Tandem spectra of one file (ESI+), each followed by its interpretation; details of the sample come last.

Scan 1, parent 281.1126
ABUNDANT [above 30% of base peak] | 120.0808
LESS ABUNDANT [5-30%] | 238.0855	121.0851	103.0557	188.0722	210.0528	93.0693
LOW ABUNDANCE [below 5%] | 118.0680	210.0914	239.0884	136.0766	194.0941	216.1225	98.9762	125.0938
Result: [M+H]+ of C13H16N2O5; a weak lead is H-phe-asp-oh, NC(Cc1ccccc1)C(=O)NC(CC(=O)O)C(=O)O or something close to it. Class: Carboxylic acids and derivatives. Confidence 0.54. Elutes at 0.7 min.
Annotated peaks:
- 93.0693 C7H9+ (loss of C6H8N2O5)
- 120.0808 C8H10N+ (loss of C5H7NO5)
- 136.0766 C8H10NO+ (loss of C5H7NO4)
Possible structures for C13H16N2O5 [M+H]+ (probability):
- H-phe-asp-oh, NC(Cc1ccccc1)C(=O)NC(CC(=O)O)C(=O)O: 0.54
- Asp-Phe, NC(CC(=O)O)C(=O)NC(Cc1ccccc1)C(=O)O: 0.10
- not listed: 0.36

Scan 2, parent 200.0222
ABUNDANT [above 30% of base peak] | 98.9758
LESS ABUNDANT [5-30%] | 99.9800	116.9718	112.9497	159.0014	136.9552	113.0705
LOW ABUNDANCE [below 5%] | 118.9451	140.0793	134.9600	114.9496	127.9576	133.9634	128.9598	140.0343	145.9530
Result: Reads as inorganic or metal-containing ion. Confidence 0.80. Elutes at 0.7 min.

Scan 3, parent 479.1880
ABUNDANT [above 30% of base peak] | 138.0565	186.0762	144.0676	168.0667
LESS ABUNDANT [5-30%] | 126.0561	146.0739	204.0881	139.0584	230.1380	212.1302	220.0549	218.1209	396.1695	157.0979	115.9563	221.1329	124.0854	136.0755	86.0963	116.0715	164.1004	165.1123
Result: Tentative composition C19H31N2O12+. Elutes at 0.9 min.

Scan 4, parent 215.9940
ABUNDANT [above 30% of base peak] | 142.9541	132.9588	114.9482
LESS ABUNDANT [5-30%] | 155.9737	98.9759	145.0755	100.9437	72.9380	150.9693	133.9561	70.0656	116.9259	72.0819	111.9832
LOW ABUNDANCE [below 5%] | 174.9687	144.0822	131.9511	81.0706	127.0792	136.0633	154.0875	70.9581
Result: Reads as inorganic or metal-containing ion. Confidence 0.80. Elutes at 0.9 min.

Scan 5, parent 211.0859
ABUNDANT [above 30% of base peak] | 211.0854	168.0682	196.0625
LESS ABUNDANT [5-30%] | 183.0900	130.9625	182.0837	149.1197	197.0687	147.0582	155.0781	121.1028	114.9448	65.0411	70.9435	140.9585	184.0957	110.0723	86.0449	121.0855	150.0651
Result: Ion C13H11N2O+, likely [M+H]+ of C13H10N2O; structure open. Elutes at 1.0 min.

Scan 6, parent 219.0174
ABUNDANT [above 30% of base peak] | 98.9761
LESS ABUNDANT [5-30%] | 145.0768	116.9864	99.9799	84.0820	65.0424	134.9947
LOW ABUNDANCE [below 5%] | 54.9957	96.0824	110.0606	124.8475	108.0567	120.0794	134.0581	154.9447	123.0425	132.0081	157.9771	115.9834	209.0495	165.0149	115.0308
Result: Reads as inorganic or metal-containing ion. Confidence 0.80. Elutes at 1.1 min.

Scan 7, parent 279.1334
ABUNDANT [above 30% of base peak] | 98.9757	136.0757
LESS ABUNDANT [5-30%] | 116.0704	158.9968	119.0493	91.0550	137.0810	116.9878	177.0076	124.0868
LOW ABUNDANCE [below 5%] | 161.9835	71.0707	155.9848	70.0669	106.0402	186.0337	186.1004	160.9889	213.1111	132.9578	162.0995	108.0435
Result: Ion formula C14H19N2O4+; adduct and structure open. Much of the strong signal is not assigned to this ion. Elutes at 1.1 min.

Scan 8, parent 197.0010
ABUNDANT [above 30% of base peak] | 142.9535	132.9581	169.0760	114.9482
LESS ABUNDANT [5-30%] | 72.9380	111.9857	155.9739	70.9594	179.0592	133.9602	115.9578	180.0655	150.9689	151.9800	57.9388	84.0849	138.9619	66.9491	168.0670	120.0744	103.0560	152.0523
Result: Reads as inorganic or metal-containing ion. Confidence 0.80. Elutes at 1.5 min.

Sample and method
Sample origin: Pseudomonas aeruginosa
Mass spectrometer: impact
Time: 72 h
Strain: PAO1
Porcine gastric mucin % w/v: 0.5
Setting: static 24-well plate, 37 C
Medium: Romling artificial sputum medium
Project: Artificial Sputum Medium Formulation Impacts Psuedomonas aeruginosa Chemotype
Keywords: artificial sputum medium, ASM, Biofilm
Accession: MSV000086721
